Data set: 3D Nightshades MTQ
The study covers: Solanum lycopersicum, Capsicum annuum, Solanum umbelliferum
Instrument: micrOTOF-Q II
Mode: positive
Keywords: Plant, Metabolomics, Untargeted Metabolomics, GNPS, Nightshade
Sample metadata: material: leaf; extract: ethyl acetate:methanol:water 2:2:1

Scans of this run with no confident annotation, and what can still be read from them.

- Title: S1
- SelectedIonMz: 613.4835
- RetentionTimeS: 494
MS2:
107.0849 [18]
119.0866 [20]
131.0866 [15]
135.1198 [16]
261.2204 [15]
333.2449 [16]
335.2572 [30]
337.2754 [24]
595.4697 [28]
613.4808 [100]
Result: Best ion formula, uncertain: C39H65O5+.
Peaks: 107.0849: C8H11+; 119.0866: C9H11+; 131.0866: C10H11+; 261.2204: C18H29O+; 333.2449: C21H33O3+; 335.2572: C21H35O3+; 337.2754: C21H37O3+; 595.4697: C39H63O4+ loss of H2O; 613.4808: C39H65O5+ (precursor)

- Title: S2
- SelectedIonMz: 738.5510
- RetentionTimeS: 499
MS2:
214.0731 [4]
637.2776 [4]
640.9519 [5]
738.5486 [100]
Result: Composition C40H77NNaO9+; not identified further. This ion alone may not settle the call.

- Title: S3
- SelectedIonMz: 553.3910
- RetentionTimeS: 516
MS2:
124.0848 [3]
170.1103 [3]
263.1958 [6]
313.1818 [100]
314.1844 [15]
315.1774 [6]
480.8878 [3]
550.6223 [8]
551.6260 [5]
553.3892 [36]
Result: Likely CCCCCCCCCCCCOC(=O)CCSCCC(=O)OCCCCCCC(O)CCCCC or a close isomer (C30H58O5S, [M+Na]+). Likely class: Carboxylic acids and derivatives. This ion alone may not settle the call.
Peaks: 263.1958: C15H28NaO2+; 553.3892: C30H58NaO5S+ (precursor)

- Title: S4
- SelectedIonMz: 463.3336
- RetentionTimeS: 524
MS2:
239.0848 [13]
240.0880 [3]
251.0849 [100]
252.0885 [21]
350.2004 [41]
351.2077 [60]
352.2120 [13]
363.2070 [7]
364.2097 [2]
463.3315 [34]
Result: Tentatively 1,4-bis(octylamino)anthracene-9,10-dione, CCCCCCCCNc1ccc(NCCCCCCCC)c2c1C(=O)c1ccccc1C2=O or a related isomer (C30H42N2O2, [M+H]+). Likely class: Anthracenes.
Candidates for C30H42N2O2 [M+H]+, with the chance of each: 1,4-bis(octylamino)anthracene-9,10-dione, CCCCCCCCNc1ccc(NCCCCCCCC)c2c1C(=O)c1ccccc1C2=O (0.26); 1,4-bis(2-ethylhexylamino)anthracene-9,10-dione, CCCCC(CC)CNc1ccc(NCC(CC)CCCC)c2c1C(=O)c1ccccc1C2=O (0.26); something else (0.48)
Peaks: 239.0848: C19H11+; 251.0849: C20H11+; 351.2077: C22H27N2O2+; 363.2070: C23H27N2O2+; 463.3315: C30H43N2O2+ (precursor)

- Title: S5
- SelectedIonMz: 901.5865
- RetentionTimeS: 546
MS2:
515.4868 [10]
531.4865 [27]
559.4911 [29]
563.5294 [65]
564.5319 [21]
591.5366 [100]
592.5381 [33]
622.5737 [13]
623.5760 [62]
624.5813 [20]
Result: Best ion formula, uncertain: C56H77N4O6+. This scan alone may not settle the call.
Candidates for C56H76N4O6 [M+H]+, with the chance of each: C=CC1=C(C)C2=NC1=CC1=NC(=CC3=C(C)C4=C(O)C(OC)(C(=O)OC)C(=C5NC(=C2)C(C)C5CCC(=O)OCC=C(C)CCCC(C)CCCC(C)CCCC(C)C)C4=N3)C(CC)=C1C (0.12); something else (0.88)

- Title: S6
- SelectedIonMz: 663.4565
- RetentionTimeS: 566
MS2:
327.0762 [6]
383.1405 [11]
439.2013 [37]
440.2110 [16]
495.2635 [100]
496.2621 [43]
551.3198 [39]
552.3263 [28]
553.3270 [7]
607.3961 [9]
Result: [M+H]+ of C42H63O4P, probably Tris(2,4-di-tert-butylphenyl)phosphate, CC(C)(C)c1ccc(OP(=O)(Oc2ccc(C(C)(C)C)cc2C(C)(C)C)Oc2ccc(C(C)(C)C)cc2C(C)(C)C)c(C(C)(C)C)c1. Likely class: Organic phosphoric acids and derivatives.
Candidates for C42H63O4P [M+H]+, with the chance of each: Tris(2,4-di-tert-butylphenyl)phosphate, CC(C)(C)c1ccc(OP(=O)(Oc2ccc(C(C)(C)C)cc2C(C)(C)C)Oc2ccc(C(C)(C)C)cc2C(C)(C)C)c(C(C)(C)C)c1 (0.84); something else (0.16)
Peaks: 327.0762: C18H16O4P+; 383.1405: C22H24O4P+; 439.2013: C26H32O4P+; 495.2635: C30H40O4P+; 607.3961: C38H56O4P+ loss of C4H8

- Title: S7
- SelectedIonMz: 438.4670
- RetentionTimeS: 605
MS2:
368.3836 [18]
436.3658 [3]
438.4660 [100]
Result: Best ion formula, uncertain: C29H60NO+. This scan alone may not settle the call.

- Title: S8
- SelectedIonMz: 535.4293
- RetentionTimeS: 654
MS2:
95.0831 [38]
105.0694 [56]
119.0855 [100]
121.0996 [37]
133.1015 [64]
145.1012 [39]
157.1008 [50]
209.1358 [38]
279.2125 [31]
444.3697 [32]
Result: Best ion formula, uncertain: C40H55+.
Peaks: 105.0694: C8H9+; 119.0855: C9H11+; 121.0996: C9H13+; 133.1015: C10H13+; 145.1012: C11H13+; 157.1008: C12H13+; 279.2125: C21H27+

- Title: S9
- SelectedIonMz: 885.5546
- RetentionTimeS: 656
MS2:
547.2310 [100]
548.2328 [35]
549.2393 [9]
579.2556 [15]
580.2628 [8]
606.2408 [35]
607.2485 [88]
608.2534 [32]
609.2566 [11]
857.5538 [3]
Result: Ion C55H73N4O6+, likely [M+H]+ of C55H72N4O6; structure open. Likely class: Tetrapyrroles and derivatives.
Candidates for C55H72N4O6 [M+H]+, with the chance of each: C=CC1=C(C)C2=NC1=CC1=NC(=C(CC)C1=CO)C=c1[nH]c3c(c1C)C(=O)C(C(=O)OC)C=3C1=NC(=C2)C(C)C1CCC(=O)OCC=C(C)CCCC(C)CCCC(C)CCCC(C)C (0.30); C=CC1=C(C)C2=NC1=CC1=NC(=CC3=NC4=C(C5=NC(=C2)C(C)C5CCC(=O)OCC=C(C)CCCC(C)CCCC(C)CCCC(C)C)C(O)(C(=O)OC)C(=O)C4=C3C)C(CC)=C1C (0.07); C=CC1=C2C=C3N=C(C=c4[nH]c5c(c4C)C(=O)C(C(=O)OC)C=5C4=NC(=CC(=N2)C1=CO)C(C)C4CCC(=O)OCC=C(C)CCCC(C)CCCC(C)CCCC(C)C)C(CC)=C3C (0.04); something else (0.59)
Peaks: 547.2310: C33H31N4O4+; 549.2393: C34H33N2O5+; 607.2485: C35H35N4O6+
